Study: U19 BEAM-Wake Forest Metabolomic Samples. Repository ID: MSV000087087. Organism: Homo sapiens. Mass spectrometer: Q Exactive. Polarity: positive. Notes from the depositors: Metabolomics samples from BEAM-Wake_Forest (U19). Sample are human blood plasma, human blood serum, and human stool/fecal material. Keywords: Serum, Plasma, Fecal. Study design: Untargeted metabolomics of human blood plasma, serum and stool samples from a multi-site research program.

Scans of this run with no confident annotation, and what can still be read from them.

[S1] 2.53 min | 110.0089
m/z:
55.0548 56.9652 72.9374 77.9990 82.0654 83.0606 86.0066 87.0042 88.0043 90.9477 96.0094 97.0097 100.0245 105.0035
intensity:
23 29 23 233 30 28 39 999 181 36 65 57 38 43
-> Reads as magnesium adduct ion (MgC3H4NO2+). (p = 0.94)

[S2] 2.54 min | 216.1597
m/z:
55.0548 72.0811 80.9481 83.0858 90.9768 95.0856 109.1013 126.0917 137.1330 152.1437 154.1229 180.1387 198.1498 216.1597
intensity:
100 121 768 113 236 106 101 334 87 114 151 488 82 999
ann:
[C4H7+] [C4H10N+] - [C6H11+] - [C7H11+] [C8H13+] [C7H12NO+] [C10H17+] [C10H18N+] [C9H16NO+] [C11H18NO+] [C11H20NO2+] [C11H22NO3+ (precursor)]
-> Composition C11H22NO3+; not identified further. This scan alone may not settle the call. (p = 0.96)

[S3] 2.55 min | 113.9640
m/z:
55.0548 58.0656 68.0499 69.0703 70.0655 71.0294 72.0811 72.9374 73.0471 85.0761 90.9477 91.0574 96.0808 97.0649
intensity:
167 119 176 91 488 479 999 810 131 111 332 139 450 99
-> Reads as iron adduct ion (FeC2H4NO+). This scan alone may not settle the call. (p = 0.95)

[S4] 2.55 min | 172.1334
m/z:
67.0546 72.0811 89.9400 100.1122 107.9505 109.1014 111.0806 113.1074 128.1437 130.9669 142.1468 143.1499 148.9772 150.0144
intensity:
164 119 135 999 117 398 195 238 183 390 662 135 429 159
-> Composition C9H18NO2+; not identified further. Some main peaks are unassigned, so the spectrum may be mixed.

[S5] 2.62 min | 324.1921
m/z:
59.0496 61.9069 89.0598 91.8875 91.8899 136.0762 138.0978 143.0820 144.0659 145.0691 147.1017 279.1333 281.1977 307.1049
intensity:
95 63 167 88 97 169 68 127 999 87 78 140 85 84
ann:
[C3H7O+] - - - - [C8H10NO+] - [C6H11N2O2+] [C6H10NO3+] - [C7H15O3+] - - -
-> Ion formula probably C16H26N3O4+. Another ion of the same compound would help confirm this. (p = 0.64)

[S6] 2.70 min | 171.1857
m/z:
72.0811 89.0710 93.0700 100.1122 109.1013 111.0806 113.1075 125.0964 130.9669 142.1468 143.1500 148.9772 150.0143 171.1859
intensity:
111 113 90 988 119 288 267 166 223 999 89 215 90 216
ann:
[C4H10N+] - [C7H9+] [C6H14N+] - - [C6H13N2+] - - - - - - [C10H23N2+ (precursor)]
-> C10H23N2+; most likely C10H22N2 as [M+H]+. No structure assigned. (p = 0.86).
Candidates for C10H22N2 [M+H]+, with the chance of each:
- N,N,N',N'-tetraethylethene-1,2-diamine, CCN(C=CN(CC)CC)CC, p=0.17
- something else, p=0.83

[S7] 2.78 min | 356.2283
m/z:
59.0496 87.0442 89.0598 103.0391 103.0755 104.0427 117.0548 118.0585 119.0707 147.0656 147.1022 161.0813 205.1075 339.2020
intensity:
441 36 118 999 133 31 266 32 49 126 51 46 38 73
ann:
[C3H7O+] - [C4H9O2+] [C4H7O3+] [C5H11O2+] - [C5H9O3+] - [C5H11O3+] [C6H11O4+] [C7H15O3+] [C7H13O4+] - [C15H31O8+]
-> [M+NH4]+ of C15H30O8; a weak lead is CCOC(=O)COCCOCCOCCOCCOCCOC or something close to it. Likely class: Carboxylic acids and derivatives. (p = 0.51).
Candidates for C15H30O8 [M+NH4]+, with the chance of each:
- CCOCCOCCOCCOCCOCCOCC(=O)OC, p=0.06
- CCOC(=O)COCCOCCOCCOCCOCCOC, p=0.06
- something else, p=0.88

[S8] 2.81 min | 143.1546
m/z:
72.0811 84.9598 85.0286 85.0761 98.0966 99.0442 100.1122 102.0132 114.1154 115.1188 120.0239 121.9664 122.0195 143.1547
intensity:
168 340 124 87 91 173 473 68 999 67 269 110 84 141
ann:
[C4H10N+] - - [C4H9N2+] [C6H12N+] - [C6H14N+] - - - - - - [C8H19N2+ (precursor)]
-> C8H19N2+; most likely C8H18N2 as [M+H]+. No structure assigned. (p = 0.85)

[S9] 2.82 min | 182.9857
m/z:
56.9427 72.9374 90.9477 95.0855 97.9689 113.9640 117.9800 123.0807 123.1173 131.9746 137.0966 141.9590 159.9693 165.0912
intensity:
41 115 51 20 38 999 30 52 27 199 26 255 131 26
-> Reads as inorganic or metal-containing ion. (p = 0.80)

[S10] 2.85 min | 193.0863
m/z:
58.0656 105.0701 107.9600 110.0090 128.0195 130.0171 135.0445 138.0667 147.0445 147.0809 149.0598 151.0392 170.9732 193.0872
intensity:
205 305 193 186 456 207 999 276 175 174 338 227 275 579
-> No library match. No confident formula. Mass differences fit C3H6 to 151.0392, CH2O2 to 147.0809, C2H6O to 147.0445. Fragments with one fitting formula: 138.0667 C6H8N3O+, 105.0701 C8H9+, 58.0656 C3H8N+.

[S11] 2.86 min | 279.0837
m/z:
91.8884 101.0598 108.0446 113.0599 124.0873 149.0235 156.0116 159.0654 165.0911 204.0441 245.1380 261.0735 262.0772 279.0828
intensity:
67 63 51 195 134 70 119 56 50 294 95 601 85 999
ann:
- [C5H9O2+] - [C6H9O2+] - [C8H5O3+] - [C7H11O4+] [C10H13O2+] - - [C12H14NaO5+] - [C12H16NaO6+ (precursor)]
-> Ion formula probably C12H16NaO6+. (p = 0.77)

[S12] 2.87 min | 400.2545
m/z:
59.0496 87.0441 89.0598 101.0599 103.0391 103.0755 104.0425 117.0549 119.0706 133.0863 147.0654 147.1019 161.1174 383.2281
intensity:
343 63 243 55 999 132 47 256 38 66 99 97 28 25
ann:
[C3H7O+] [C4H7O2+] [C4H9O2+] [C5H9O2+] [C4H7O3+] [C5H11O2+] - [C5H9O3+] - [C6H13O3+] [C6H11O4+] [C7H15O3+] - -
-> [M+NH4]+ of C17H34O9; a weak lead is CCOC(=O)COCCOCCOCCOCCOCCOCCOC or something close to it. Likely class: Carboxylic acids and derivatives. (p = 0.51).
Candidates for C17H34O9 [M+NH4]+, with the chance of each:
- CCOCCOCCOCCOCCOCCOCCOCC(=O)OC, p=0.14
- CCOC(=O)COCCOCCOCCOCCOCCOCCOC, p=0.12
- something else, p=0.74

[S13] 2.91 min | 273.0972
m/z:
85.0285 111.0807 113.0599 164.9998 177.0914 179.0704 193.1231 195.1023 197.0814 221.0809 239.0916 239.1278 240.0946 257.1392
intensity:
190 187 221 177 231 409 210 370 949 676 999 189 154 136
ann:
[C4H5O2+] [C7H11O+] [C6H9O2+] - [C11H13O2+] [C10H11O3+] - [C11H15O3+] [C10H13O4+] - - - - -
-> Ion formula probably C12H17O7+. (p = 0.80)

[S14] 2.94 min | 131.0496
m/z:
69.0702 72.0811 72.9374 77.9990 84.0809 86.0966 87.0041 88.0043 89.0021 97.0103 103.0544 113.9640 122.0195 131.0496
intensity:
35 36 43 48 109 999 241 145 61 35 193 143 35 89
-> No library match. No confident formula. Mass differences fit CO to 103.0544. Fragments with one fitting formula: 103.0544 C8H7+, 84.0809 C5H10N+.

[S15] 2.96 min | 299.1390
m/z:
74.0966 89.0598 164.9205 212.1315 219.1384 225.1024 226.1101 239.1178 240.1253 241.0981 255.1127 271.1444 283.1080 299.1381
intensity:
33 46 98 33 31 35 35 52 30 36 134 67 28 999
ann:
[C4H12N+] - - [C14H16N2+•] - [C14H13N2O+] [C14H14N2O+•] [C15H15N2O+] [C15H16N2O+•] [C14H13N2O2+] [C15H15N2O2+] [C16H19N2O2+] [C16H15N2O3+] [C17H19N2O3+ (precursor)]
-> C17H19N2O3+; most likely C17H18N2O3 as [M+H]+. No structure assigned. (p = 0.82).
Candidates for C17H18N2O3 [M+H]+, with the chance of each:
- COc1c2c(cc3c(C)cc(=O)n(C)c13)c(C)cc(=O)n2C, p=0.30
- CCc1cc(=O)n(C)c2c3c4c(cc12)C(C)=CC(O)N4CO3, p=0.08
- COc1cc(-c2cc(C)n(C)n2)cc2oc(=O)c(C)c(C)c12, p=0.04
- CCc1cc(=O)n2c3c(c4c(cc13)C(C)=CC(O)N4C)OC2, p=0.04
- something else, p=0.54

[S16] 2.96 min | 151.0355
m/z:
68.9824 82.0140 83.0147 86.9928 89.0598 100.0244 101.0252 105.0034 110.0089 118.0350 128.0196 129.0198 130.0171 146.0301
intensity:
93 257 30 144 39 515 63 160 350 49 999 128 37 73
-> Reads as magnesium adduct ion (MgC5H7N2O2+). (p = 0.79)

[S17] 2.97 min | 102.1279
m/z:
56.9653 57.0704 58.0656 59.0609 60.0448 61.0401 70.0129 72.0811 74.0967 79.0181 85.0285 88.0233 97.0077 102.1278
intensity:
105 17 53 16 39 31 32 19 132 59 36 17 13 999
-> C6H16N+; most likely C6H15N as [M+H]+. No structure assigned.

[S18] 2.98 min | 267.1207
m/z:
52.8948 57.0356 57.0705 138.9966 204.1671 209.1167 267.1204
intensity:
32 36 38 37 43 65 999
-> Ion formula probably C12H20NaO5+. This scan alone may not settle the call.

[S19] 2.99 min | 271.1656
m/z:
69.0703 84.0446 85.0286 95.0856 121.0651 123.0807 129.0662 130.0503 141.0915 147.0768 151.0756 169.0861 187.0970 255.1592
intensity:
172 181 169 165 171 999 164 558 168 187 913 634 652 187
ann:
[C5H9+] [C4H6NO+] [C4H5O2+] [C7H11+] [C8H9O+] [C8H11O+] [C5H9N2O2+] [C5H8NO3+] [C8H13O2+] [C5H11N2O3+] [C9H11O2+] [C9H13O3+] [C9H15O4+] -
-> A weak lead: FA 8:1 amide of glutamine, C13H22N2O4, [M+H]+. (p = 0.69)

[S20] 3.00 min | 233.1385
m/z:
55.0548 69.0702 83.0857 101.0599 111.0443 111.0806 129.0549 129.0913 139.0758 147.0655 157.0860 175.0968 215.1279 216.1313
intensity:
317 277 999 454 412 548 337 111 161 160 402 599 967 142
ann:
[C4H7+] [C5H9+] [C6H11+] [C5H9O2+] [C6H7O2+] [C7H11O+] [C6H9O3+] [C7H13O2+] [C8H11O2+] [C6H11O4+] [C8H13O3+] [C8H15O4+] [C11H19O4+] -
-> [M+H]+ of C11H20O5; a weak lead is 8-(3-hydroxypropoxy)-8-oxooctanoic acid, O=C(O)CCCCCCC(=O)OCCCO or something close to it. (p = 0.52).
Candidates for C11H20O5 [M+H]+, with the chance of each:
- 8-(3-hydroxypropoxy)-8-oxooctanoic acid, O=C(O)CCCCCCC(=O)OCCCO, p=0.38
- CC(O)COC(=O)CCCCCCC(=O)O (in silico), p=0.04
- something else, p=0.58

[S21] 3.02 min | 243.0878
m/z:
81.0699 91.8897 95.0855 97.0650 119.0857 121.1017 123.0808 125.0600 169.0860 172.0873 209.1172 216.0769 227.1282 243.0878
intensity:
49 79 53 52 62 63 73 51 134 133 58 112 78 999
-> Ion formula probably C12H11N4O2+.

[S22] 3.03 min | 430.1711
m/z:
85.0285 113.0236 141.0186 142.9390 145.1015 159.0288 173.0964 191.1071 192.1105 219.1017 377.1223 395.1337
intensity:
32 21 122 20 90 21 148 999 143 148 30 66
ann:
- - [C6H5O4+] - [C11H13+] - [C12H13O+] [C12H15O2+] - [C13H15O3+] - [C19H23O9+]
-> [M+NH4]+ of C19H24O10; a weak lead is CC(Cc1ccc(C(C)C(=O)OC2OC(C(=O)O)C(O)C(O)C2O)cc1)C(=O)O or something close to it. (p = 0.50).
Candidates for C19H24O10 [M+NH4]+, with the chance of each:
- CC(Cc1ccc(C(C)C(=O)OC2OC(C(=O)O)C(O)C(O)C2O)cc1)C(=O)O, p=0.17
- something else, p=0.83

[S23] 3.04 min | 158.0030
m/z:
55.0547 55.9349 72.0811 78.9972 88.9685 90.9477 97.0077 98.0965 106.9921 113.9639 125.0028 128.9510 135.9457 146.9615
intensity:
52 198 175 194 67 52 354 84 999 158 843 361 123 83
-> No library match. No confident formula.

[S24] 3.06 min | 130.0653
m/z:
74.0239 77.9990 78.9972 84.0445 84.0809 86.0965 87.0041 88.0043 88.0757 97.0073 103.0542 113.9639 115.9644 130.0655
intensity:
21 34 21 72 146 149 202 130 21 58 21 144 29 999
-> Ion formula probably C9H8N+. Another ion of the same compound would help confirm this.

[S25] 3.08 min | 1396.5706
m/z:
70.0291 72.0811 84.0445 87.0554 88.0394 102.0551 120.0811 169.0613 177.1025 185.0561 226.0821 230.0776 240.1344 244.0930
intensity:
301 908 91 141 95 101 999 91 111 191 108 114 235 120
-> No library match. No confident formula. Fragments with one fitting formula: 169.0613 C7H9N2O3+, 120.0811 C8H10N+, 102.0551 C4H8NO2+, 88.0394 C3H6NO2+, 87.0554 C3H7N2O+, 84.0445 C4H6NO+, 72.0811 C4H10N+, 70.0291 C3H4NO+. Often a marker: 120.0811 (phenylalanine immonium); isomers are possible.

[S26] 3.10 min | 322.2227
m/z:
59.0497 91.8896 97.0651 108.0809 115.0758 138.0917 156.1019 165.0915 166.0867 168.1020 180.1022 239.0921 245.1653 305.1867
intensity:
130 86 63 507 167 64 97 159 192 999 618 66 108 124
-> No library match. Ranked ion formulas (unconfirmed): C15H32NO6+ 0.54. Assuming C15H32NO6+: fragment formulas: 168.1020 C9H14NO2+, 166.0867 C9H12NO2+, 165.0915 C10H13O2+, 156.1019 C8H14NO2+, 115.0758 C6H11O2+, 97.0651 C6H9O+, 59.0497 C3H7O+.

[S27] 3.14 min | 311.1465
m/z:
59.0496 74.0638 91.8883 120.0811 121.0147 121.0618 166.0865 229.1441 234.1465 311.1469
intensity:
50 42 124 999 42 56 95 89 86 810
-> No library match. No confident formula. Fragments with one fitting formula: 120.0811 C8H10N+, 59.0496 C3H7O+. Often a marker: 120.0811 (phenylalanine immonium); isomers are possible.

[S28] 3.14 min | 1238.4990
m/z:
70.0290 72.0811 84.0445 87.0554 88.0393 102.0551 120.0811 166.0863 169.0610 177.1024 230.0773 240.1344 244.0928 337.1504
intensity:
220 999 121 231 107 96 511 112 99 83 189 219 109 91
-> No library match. No confident formula. Fragments with one fitting formula: 169.0610 C7H9N2O3+, 120.0811 C8H10N+, 102.0551 C4H8NO2+, 88.0393 C3H6NO2+, 87.0554 C3H7N2O+, 84.0445 C4H6NO+, 72.0811 C4H10N+, 70.0290 C3H4NO+. Often a marker: 120.0811 (phenylalanine immonium); isomers are possible.

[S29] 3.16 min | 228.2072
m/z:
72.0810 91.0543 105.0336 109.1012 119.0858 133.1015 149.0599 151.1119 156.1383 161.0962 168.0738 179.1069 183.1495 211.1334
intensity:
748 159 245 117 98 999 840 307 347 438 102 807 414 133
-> Ion formula probably C12H26N3O+. This scan alone may not settle the call. Some main peaks are unassigned, so the spectrum may be mixed.
